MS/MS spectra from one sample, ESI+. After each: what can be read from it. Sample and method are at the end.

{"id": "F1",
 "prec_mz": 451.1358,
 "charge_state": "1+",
 "peaks": [[110.060, 12, "C6H8NO+"], [136.041, 8], [138.055, 50, "C7H8NO2+"], [150.057, 9], [166.050, 100, "C8H8NO3+"], [167.054, 12], [196.061, 28, "C9H10NO4+"], [230.082, 13, "C13H12NO3+"], [238.071, 15, "C11H12NO5+"], [243.080, 7, "C18H11O+"], [257.096, 7, "C19H13O+"], [258.076, 21, "C14H12NO4+"], [285.091, 7], [290.107, 7], [303.103, 9], [313.087, 8, "C9H17N2O10+"], [359.088, 20, "C17H15N2O7+ (loss of C3H8O3)"], [391.122, 7]]}
Tentative composition C20H23N2O10+. Eluted at 1.4 min.

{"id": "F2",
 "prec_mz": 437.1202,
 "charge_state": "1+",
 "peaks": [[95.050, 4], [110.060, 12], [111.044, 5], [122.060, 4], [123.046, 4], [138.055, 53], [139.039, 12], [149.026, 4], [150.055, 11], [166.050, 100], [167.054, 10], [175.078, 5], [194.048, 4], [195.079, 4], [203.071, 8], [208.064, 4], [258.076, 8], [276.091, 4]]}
Low-mass fragments fit 139.039 C7H7O3+, 138.055 C7H8NO2+, 110.060 C6H8NO+. Eluted at 1.3 min.

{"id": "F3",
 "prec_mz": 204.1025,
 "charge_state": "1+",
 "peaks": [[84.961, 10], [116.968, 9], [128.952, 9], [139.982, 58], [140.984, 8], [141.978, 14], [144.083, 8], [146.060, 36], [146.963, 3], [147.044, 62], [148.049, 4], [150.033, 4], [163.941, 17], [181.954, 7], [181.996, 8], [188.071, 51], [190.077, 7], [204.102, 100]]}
Tentative composition C12H14NO2+. Eluted at 1.5 min.

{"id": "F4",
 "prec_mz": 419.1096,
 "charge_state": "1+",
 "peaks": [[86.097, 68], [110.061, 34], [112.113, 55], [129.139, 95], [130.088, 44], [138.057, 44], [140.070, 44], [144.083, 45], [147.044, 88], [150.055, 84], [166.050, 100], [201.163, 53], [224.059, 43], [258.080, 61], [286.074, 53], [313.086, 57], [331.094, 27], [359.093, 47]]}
Reads as calcium adduct ion (CaC15H25NO10+). This scan alone may not settle the call. Eluted at 1.5 min.

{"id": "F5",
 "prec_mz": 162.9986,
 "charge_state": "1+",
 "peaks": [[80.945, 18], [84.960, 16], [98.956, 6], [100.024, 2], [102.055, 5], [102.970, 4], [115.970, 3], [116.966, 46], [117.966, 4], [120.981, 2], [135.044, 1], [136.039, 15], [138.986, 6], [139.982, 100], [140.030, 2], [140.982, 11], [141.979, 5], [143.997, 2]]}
Likely inorganic or metal-containing ion. Eluted at 1.3 min.

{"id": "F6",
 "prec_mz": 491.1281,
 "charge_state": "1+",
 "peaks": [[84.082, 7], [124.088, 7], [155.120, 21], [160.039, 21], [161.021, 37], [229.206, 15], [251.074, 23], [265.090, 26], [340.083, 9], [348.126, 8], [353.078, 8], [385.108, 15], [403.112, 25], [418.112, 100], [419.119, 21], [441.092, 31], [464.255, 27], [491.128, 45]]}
Low-mass fragments fit 84.082 C5H10N+. Eluted at 1.4 min.

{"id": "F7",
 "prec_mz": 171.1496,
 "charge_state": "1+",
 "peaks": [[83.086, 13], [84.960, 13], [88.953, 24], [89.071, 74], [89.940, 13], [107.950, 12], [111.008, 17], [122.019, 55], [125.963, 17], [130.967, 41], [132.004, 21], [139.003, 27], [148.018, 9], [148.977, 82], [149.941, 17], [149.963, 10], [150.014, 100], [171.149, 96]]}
Tentative composition C9H19N2O+. This scan alone may not settle the call. Much of the strong signal is not assigned to this ion. Eluted at 1.4 min.

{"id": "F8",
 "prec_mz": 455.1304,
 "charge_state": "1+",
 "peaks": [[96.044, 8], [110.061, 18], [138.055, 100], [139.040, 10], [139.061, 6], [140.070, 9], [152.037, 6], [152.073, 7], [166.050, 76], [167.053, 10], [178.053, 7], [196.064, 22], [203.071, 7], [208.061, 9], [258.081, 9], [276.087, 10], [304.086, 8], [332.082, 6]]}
Low-mass fragments fit 139.040 C7H7O3+, 138.055 C7H8NO2+, 96.044 C5H6NO+. Eluted at 1.4 min.

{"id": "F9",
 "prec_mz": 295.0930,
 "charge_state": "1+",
 "peaks": [[86.097, 49], [99.081, 21, "C6H11O+"], [117.091, 28], [130.052, 15], [152.073, 15], [166.050, 32, "C8H8NO3+"], [193.097, 71, "C10H13N2O2+"], [197.056, 45, "C8H9N2O4+ (loss of C5H6O2)"], [207.076, 15, "C10H11N2O3+ (loss of C3H4O3)"], [221.092, 75, "C11H13N2O3+ (loss of C2H2O3)"], [223.072, 48, "C10H11N2O4+ (loss of C3H4O2)"], [232.928, 68], [249.087, 70, "C12H13N2O4+ (loss of CH2O2)"], [250.939, 43], [251.066, 81, "C11H11N2O5+ (loss of C2H4O)"], [267.097, 100, "C12H15N2O5+ (loss of CO)"], [268.101, 15], [295.092, 93, "C13H15N2O6+ (precursor)"]]}
Tentative composition C13H15N2O6+. Eluted at 1.4 min.

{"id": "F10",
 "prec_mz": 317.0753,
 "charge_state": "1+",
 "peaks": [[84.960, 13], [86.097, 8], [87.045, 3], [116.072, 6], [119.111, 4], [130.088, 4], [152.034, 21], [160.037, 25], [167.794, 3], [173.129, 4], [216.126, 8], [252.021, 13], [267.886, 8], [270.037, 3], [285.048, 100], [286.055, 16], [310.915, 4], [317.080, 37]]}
Neutral losses: CH4O to 285.048. Low-mass fragments fit 86.097 C5H12N+. Eluted at 1.3 min.

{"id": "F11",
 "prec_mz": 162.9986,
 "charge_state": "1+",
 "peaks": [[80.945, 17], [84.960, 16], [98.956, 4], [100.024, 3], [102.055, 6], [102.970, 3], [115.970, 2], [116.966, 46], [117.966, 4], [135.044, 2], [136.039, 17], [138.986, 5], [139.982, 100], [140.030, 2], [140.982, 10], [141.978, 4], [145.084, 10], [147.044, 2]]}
Likely inorganic or metal-containing ion. Eluted at 1.4 min.

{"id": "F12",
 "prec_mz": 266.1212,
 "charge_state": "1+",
 "peaks": [[147.044, 45, "C9H7O2+"], [148.048, 5], [204.102, 100, "C12H14NO2+ (loss of C2H6S)"], [205.105, 18]]}
Ion C14H20NO2S+, likely [M]+ of C14H20NO2S; structure open. Eluted at 1.4 min.
Candidates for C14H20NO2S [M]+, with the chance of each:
  24% C[S+](C)CCCNC(=O)C=Cc1ccc(O)cc1 (in silico)
  76% something else

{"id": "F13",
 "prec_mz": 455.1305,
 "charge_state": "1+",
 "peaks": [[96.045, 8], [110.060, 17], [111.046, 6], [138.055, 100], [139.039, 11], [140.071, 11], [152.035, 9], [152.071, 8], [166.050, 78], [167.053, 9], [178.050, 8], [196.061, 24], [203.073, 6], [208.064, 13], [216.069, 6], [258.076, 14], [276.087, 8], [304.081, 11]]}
Low-mass fragments fit 152.071 C8H10NO2+, 140.071 C7H10NO2+, 139.039 C7H7O3+, 138.055 C7H8NO2+, 110.060 C6H8NO+, 96.045 C5H6NO+. Ranked ion formulas (unconfirmed): C20H27N2O6S2+ 0.15. Eluted at 1.3 min.

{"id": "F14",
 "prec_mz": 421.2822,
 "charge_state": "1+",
 "peaks": [[84.082, 5], [110.061, 4], [112.112, 32, "C7H14N+"], [129.139, 42, "C7H17N2+"], [130.086, 33, "C6H12NO2+"], [130.144, 4], [138.055, 9, "C7H8NO2+"], [139.041, 10], [147.044, 49, "C9H7O2+"], [148.050, 5], [166.050, 27, "C8H8NO3+"], [201.160, 29, "C10H21N2O2+"], [202.166, 3], [204.102, 12, "C12H14NO2+"], [275.176, 6, "C16H23N2O2+"], [275.244, 12, "C13H31N4O2+"], [347.197, 7, "C19H27N2O4+ (loss of C3H10N2)"], [421.281, 100, "C22H37N4O4+ (precursor)"]]}
Ion C22H37N4O4+, likely [M+H]+ of C22H36N4O4; structure open. Eluted at 1.3 min.

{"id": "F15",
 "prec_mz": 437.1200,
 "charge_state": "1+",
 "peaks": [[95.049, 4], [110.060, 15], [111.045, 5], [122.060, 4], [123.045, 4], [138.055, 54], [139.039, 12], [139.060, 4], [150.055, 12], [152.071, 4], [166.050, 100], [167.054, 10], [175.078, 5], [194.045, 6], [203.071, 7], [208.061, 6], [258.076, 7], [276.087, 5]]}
Low-mass fragments fit 139.039 C7H7O3+, 138.055 C7H8NO2+, 110.060 C6H8NO+. Eluted at 1.4 min.

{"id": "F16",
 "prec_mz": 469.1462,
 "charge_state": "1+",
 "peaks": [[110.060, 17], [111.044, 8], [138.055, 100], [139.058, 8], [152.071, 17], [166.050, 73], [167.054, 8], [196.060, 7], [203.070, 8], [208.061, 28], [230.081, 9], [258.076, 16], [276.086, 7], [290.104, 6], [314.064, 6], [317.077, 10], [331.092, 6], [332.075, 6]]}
Likely metal adduct ion. Eluted at 1.3 min.

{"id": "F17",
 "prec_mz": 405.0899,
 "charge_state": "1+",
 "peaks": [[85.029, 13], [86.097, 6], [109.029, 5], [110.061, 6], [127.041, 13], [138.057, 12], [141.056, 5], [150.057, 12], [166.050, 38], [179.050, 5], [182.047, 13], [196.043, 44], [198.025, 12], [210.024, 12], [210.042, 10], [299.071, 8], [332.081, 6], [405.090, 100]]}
Low-mass fragments fit 109.029 C6H5O2+. Eluted at 1.4 min.

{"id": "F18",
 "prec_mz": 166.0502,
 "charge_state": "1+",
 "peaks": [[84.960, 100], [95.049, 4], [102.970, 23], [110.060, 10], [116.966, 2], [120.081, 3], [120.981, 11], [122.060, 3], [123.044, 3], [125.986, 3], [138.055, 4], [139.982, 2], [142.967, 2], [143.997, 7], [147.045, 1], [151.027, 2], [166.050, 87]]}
Reads as calcium adduct ion (CaC2H12N3O3+). Eluted at 1.4 min.

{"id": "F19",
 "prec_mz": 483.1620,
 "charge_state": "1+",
 "peaks": [[75.044, 21, "C3H7O2+"], [110.060, 18, "C6H8NO+"], [138.055, 100, "C7H8NO2+"], [152.071, 19, "C8H10NO2+"], [166.050, 29, "C8H8NO3+"], [196.061, 67, "C9H10NO4+"], [203.070, 17, "C12H11O3+"], [224.055, 22, "C10H10NO5+"], [230.081, 27, "C13H12NO3+"], [238.071, 38, "C11H12NO5+"], [258.076, 59, "C14H12NO4+"], [271.071, 18, "C14H11N2O4+"], [285.087, 14, "C15H13N2O4+"], [290.102, 27, "C15H16NO5+"], [299.066, 14], [313.081, 14], [327.061, 21], [359.088, 20]]}
Tentative composition C21H27N2O11+. Eluted at 1.4 min.

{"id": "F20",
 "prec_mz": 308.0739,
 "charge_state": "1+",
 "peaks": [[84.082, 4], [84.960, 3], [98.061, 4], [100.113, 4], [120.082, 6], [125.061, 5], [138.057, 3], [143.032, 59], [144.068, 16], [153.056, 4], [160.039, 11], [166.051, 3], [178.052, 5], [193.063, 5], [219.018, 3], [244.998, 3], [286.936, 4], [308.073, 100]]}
Low-mass fragments fit 120.082 C8H10N+, 100.113 C6H14N+, 98.061 C5H8NO+, 84.082 C5H10N+. Eluted at 1.4 min.

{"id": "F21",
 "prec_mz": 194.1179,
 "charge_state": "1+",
 "peaks": [[89.060, 3], [107.049, 4, "C7H7O+ (loss of C4H9NO)"], [110.060, 2], [113.964, 3], [122.060, 2], [123.044, 2, "C7H7O2+ (loss of C4H9N)"], [134.024, 2], [135.044, 54, "C8H7O2+ (loss of C3H9N)"], [136.048, 4], [138.055, 2], [139.063, 2], [140.071, 4, "C7H10NO2+ (loss of C4H6)"], [149.962, 2], [150.055, 7, "C8H8NO2+ (loss of C3H8)"], [166.050, 9], [170.973, 2], [178.050, 6], [194.118, 100, "C11H16NO2+ (precursor)"]]}
Ion C11H16NO2+, likely [M+H]+ of C11H15NO2; structure open. Eluted at 1.4 min.

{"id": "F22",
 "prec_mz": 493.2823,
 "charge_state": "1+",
 "peaks": [[84.082, 6, "C5H10N+"], [98.097, 8, "C6H12N+"], [100.077, 4, "C5H10NO+"], [112.113, 6], [124.087, 12, "C6H10N3+"], [129.140, 6], [155.118, 18, "C8H15N2O+"], [229.206, 7], [247.079, 9], [251.070, 18, "C16H11O3+"], [265.086, 23, "C17H13O3+"], [266.093, 6, "C15H12N3O2+"], [348.128, 5], [450.249, 7], [464.255, 16, "C27H34N3O4+ (loss of CH3N)"], [465.257, 9], [476.262, 7], [493.281, 100, "C28H37N4O4+ (precursor)"]]}
[M+H]+ of C28H36N4O4; a weak lead is O=C1C2c3cc(ccc3OC2c2ccc(O)cc2)C2CC(O)=NCCCN1CCCCNCCCN2 or something close to it. This scan alone may not settle the call. Eluted at 1.4 min.
Candidates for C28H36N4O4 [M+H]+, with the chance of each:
  34% O=C1C2c3cc(ccc3OC2c2ccc(O)cc2)C2CC(O)=NCCCN1CCCCNCCCN2
  10% O=C1CC2NCCCNCCCCN(CCCN1)C(=O)C1c3c(cccc32)OC1c1ccc(O)cc1
  5% O=C1CC2NCCCNCCCCN(CCCN1)C(=O)C=Cc1ccc(O)c(c1)Oc1ccc2cc1
  51% something else

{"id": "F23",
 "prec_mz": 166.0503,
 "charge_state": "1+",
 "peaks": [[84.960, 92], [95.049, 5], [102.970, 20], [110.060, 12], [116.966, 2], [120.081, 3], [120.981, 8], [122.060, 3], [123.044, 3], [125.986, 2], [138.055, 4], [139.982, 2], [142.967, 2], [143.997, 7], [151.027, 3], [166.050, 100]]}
The ion is C8H8NO3+. Possibly formed in the source. Much of the strong signal is not assigned to this ion. Eluted at 1.3 min.

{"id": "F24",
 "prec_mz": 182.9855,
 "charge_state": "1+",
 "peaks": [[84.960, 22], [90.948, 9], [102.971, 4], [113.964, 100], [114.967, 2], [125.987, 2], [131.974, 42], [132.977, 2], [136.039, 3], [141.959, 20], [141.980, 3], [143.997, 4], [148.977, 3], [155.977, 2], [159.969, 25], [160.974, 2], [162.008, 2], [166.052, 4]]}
Likely inorganic or metal-containing ion. Eluted at 1.4 min.

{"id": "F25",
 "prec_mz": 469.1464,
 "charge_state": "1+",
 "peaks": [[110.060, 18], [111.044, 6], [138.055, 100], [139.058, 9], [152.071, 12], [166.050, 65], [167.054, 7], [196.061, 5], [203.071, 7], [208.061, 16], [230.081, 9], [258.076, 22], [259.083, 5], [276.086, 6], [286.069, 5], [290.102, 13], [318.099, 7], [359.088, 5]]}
Likely metal adduct ion. Eluted at 1.4 min.

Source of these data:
Species: Zea mays
Instrument: Q-Exactive
Preparation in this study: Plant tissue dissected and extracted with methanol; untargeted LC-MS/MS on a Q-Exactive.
Treatment: untreated control
Extract: methanol
Material: corn plant tissue
Project: Corn-Bacillus Interaction V
